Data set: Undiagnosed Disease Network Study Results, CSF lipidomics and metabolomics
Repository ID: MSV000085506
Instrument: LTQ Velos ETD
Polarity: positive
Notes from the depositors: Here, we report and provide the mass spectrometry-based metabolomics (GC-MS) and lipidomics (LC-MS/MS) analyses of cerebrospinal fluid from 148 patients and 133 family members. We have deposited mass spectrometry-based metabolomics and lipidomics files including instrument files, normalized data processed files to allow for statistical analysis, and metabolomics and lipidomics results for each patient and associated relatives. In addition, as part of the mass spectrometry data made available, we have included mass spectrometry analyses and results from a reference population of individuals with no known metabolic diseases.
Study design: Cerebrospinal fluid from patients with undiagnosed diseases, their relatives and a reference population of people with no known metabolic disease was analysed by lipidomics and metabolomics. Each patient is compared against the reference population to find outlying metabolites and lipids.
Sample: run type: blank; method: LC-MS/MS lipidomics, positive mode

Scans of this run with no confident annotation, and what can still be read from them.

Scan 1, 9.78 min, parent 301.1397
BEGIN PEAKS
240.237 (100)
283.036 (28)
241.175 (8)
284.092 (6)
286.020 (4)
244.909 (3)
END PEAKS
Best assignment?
Ion formula C16H22NaO4+; adduct and structure open. This ion alone may not settle the call.

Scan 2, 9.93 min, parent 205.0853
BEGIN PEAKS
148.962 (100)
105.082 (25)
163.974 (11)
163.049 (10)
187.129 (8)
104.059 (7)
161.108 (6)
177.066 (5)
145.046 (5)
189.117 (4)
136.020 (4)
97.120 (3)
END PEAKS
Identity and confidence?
Tentative composition C12H13O3+. A better scan would help confirm this. Some main peaks are unassigned, so the spectrum may be mixed.

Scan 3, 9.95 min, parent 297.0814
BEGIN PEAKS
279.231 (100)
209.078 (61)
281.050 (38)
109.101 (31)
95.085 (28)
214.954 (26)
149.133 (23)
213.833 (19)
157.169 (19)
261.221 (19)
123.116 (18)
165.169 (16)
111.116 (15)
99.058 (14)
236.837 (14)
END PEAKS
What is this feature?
By mass alone: 95.085 C7H11+.
